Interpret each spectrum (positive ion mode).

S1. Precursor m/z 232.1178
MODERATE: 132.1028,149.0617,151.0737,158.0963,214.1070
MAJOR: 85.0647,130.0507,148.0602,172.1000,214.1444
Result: Losses from the precursor: H2O to 214.1070. Small ions: 132.1028 C6H14NO2+. Eluted at 3.1 min.

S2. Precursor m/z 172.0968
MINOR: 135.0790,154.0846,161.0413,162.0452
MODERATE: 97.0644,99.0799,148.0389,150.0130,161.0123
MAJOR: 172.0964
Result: Ion formula C8H14NO3+; adduct and structure open. Eluted at 3.1 min.

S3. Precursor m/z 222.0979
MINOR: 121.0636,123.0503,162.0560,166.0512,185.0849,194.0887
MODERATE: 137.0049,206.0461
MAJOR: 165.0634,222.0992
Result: Ion C9H12N5O2+, likely [M+H]+ of C9H11N5O2; structure open. A better scan would help confirm this. Confidence 0.77. Eluted at 3.1 min.

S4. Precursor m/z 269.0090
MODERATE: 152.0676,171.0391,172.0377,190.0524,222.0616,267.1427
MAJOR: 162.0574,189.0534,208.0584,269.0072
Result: Tentative composition C9H10NaO6S+. A better scan would help confirm this. Much of the strong signal is not assigned to this ion. Eluted at 3.2 min.

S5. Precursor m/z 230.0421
MINOR: 125.0629,130.0478,148.0693,172.0892,212.0917,219.0750
MODERATE: 150.0621,158.0930
MAJOR: 149.0588 [C9H9O2+ (loss of CNNaO2)],230.0419 [precursor]
Result: Tentative composition C10H9NNaO4+. This ion alone may not settle the call. Confidence 0.68. Eluted at 3.2 min.

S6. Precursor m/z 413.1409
MINOR: 120.0669,182.0650 [C5H12NO6+],268.1033,282.0054,283.1061
MODERATE: 136.0616,162.0404,282.1104,413.1393 [precursor]
MAJOR: 281.1001 [C10H13N6O4+]
Result: Likely N6-Threonylcarbamoyladenosine, CC(O)C(NC(=O)Nc1ncnc2c1ncn2C1OC(CO)C(O)C1O)C(=O)O or a close isomer (C15H20N6O8, [M+H]+). Class: Purine nucleosides. Confidence 0.89. Eluted at 3.2 min.
Candidates for C15H20N6O8 [M+H]+, with the chance of each: N6-Threonylcarbamoyladenosine, CC(O)C(NC(=O)Nc1ncnc2c1ncn2C1OC(CO)C(O)C1O)C(=O)O (41%); something else (59%)

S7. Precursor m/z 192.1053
MINOR: 87.0425,155.1194,176.0720
MODERATE: 91.0543 [C7H7+],97.0642 [C6H9O+ (loss of C2H9NOS)],115.0738,137.0938,145.0628,192.1056 [precursor]
MAJOR: 175.0781 [C8H15O2S+ (loss of NH3)]
Result: Tentative composition C8H18NO2S+. Confidence 0.81. Eluted at 3.2 min.

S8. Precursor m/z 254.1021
MODERATE: 76.0404 [C2H6NO2+],91.0555 [C7H7+],179.0663,180.1028 [C10H14NO2+ (loss of C2H2O3)],208.0948,236.0891,237.1137
MAJOR: 137.0604 [C8H9O2+],194.0800 [C10H12NO3+ (loss of C2H4O2)],254.1010 [precursor]
Result: Ion C12H16NO5+, likely [M+H]+ of C12H15NO5; structure open. Confidence 0.80. Eluted at 3.2 min.

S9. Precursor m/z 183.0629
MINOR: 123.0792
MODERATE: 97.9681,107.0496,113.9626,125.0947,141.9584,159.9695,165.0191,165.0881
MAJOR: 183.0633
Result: Unassigned. Eluted at 3.2 min.

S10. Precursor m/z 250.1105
MINOR: 158.0813 [C7H12NO3+ (loss of C3H8OS)],176.8910,207.0910,229.1121,231.1013,250.1105 [precursor]
MODERATE: 122.0282 [C3H8NO2S+],146.0588 [C9H8NO+],180.0666
MAJOR: 164.0382 [C5H10NO3S+ (loss of C5H10O)]
Result: Tentative composition C10H20NO4S+. Confidence 0.54. Eluted at 3.2 min.

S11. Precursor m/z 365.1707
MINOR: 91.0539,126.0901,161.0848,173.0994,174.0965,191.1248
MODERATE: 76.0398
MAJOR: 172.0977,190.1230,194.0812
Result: Small ions: 91.0539 C7H7+, 76.0398 C2H6NO2+. Eluted at 3.3 min.

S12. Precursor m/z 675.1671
MINOR: 159.0278,163.0586,340.0932
MODERATE: 339.0896
MAJOR: 162.0549 [C9H8NO2+],338.0865 [C15H16NO8+]
Result: Tentative composition C30H31N2O16+. Confidence 0.67. Eluted at 3.3 min.

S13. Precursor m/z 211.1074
MINOR: 92.0567,97.0609,120.0809,196.0839,211.1036
MODERATE: 76.0390 [C2H6NO2+],91.0533 [C7H7+ benzyl/tropylium],195.0845
MAJOR: 194.0820 [C10H12NO3+ (loss of NH3)]
Result: [M+NH4]+ of C10H11NO3, probably Phenylacetylglycine, O=C(O)CNC(=O)Cc1ccccc1. Confidence 0.85. Eluted at 3.3 min.
Candidates for C10H11NO3 [M+NH4]+, with the chance of each: Phenylacetylglycine, O=C(O)CNC(=O)Cc1ccccc1 (85%); something else (15%)

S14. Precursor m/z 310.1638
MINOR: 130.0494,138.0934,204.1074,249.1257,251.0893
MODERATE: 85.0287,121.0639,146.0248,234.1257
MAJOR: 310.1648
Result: Losses from the precursor: C3H9N to 251.0893. Small ions: 85.0287 C4H5O2+. Eluted at 3.3 min.

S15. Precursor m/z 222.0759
MINOR: 133.0869,133.0996,176.1542,187.0947,194.1293,204.0605,222.0782 [precursor]
MODERATE: 148.0454,163.0531
MAJOR: 147.0440 [C9H7O2+ (loss of C2H5NO2)]
Result: Tentative composition C11H12NO4+. Confidence 0.68. Eluted at 3.4 min.

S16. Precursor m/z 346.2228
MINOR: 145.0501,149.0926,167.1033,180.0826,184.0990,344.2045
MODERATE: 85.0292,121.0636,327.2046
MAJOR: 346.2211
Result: Tentative composition C17H32NO6+. This spectrum alone may not be enough to confirm it. Eluted at 3.4 min.

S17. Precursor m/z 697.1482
MINOR: 162.0560 [C9H8NO2+],185.0392,202.0492,338.0861,365.0742
MODERATE: 184.0367 [C9H7NNaO2+],361.0726
MAJOR: 360.0692
Result: Tentative composition C30H30N2NaO16+. Confidence 0.87. Eluted at 3.4 min.

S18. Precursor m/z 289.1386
MODERATE: 88.0393 [C3H6NO2+],158.0459 [C6H8NO4+],201.1251 [C9H17N2O3+ (loss of C3H4O3)],202.1292,226.0279,247.1307 [C10H19N2O5+ (loss of C2H2O)],271.1243
MAJOR: 86.0978,132.1010 [C6H14NO2+],289.1398 [precursor]
Result: Tentative composition C12H21N2O6+. Class: Carboxylic acids and derivatives. Confidence 0.81. Eluted at 3.4 min.

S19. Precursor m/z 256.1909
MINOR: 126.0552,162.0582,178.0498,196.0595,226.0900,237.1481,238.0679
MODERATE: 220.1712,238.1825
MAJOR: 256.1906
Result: Ion formula C14H26NO3+; adduct and structure open. Eluted at 3.4 min.

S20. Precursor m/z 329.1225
MINOR: 163.0577,185.0815 [C9H13O4+],233.0840,327.1845
MODERATE: 85.0284 [C4H5O2+],145.0496 [C6H9O4+],167.0697 [C9H11O3+],187.0743 [C12H11O2+],327.1459
MAJOR: 121.0650 [C8H9O+]
Result: Ion C15H21O8+, likely [M+H]+ of C15H20O8; structure open. Confidence 0.80. Eluted at 3.4 min.

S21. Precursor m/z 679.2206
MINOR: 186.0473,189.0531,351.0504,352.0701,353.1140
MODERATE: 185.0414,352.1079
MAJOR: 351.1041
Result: Tentative formulas, best first: C27H39N2O18+ (97% of fragment height). Eluted at 3.4 min.

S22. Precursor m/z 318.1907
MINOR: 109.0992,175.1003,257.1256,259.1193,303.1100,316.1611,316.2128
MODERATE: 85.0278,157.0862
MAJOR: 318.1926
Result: Tentative composition C15H28NO6+. A better scan would help confirm this. Eluted at 3.4 min.

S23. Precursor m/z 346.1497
MODERATE: 85.0278 [C4H5O2+],127.0371,163.0617,180.0852 [C6H14NO5+],181.0860 [C10H13O3+],184.0958 [C9H14NO3+]
MAJOR: 116.0689,121.0649 [C8H9O+],145.0478,167.0692 [C9H11O3+]
Result: Tentative composition C15H24NO8+. Confidence 0.63. Eluted at 3.4 min.

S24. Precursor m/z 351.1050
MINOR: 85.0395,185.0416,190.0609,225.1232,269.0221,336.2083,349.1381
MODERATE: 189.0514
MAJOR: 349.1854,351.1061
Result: Ion formula C15H20NaO8+; adduct and structure open. A better scan would help confirm this. Eluted at 3.4 min.

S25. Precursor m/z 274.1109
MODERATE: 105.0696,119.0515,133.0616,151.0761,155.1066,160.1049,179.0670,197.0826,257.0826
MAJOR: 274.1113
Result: Ion C12H20NO4S+, likely [M+H]+ of C12H19NO4S; structure open. Eluted at 3.5 min.

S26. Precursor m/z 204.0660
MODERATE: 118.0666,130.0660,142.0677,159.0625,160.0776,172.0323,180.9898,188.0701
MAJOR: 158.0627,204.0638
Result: Tentative composition C11H10NO3+. This ion alone may not settle the call. Eluted at 3.5 min.

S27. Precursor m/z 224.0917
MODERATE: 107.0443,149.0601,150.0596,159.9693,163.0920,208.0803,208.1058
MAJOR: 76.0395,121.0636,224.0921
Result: Ion formula C11H14NO4+; adduct and structure open. Eluted at 3.5 min.

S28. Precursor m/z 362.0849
MODERATE: 86.0962 [C5H12N+],184.0350,187.0538,192.0702,199.0230,204.0642,266.0269 [C9H9NNaO7+ (loss of C6H8O)],360.0686,362.0845 [precursor]
MAJOR: 186.0543 [C11H8NO2+]
Result: Ion C15H17NNaO8+, likely [M+Na]+ of C15H17NO8; structure open. Class: Organooxygen compounds. A better scan would help confirm this. Confidence 0.72. Eluted at 3.5 min.

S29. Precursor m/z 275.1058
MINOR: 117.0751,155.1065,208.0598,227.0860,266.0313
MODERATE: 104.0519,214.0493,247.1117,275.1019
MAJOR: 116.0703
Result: Losses from the precursor: CO to 247.1117. Small ions: 116.0703 C5H10NO2+. Eluted at 3.5 min.

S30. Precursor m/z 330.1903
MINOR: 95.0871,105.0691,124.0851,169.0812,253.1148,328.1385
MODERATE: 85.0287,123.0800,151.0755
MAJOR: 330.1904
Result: Tentative composition C16H28NO6+. Eluted at 3.6 min.

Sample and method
Species: Mus musculus
Instrument: Bruker impact HD (Q-TOF)
Preparation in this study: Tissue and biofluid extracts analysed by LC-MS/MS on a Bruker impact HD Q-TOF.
Treatment: poly(I:C) (maternal immune stimulation)
Time: embryonic day 17.5
Material: urine
Title: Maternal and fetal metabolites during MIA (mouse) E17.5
Tags: Microbiome, pregnancy, fetomaternal
Accession: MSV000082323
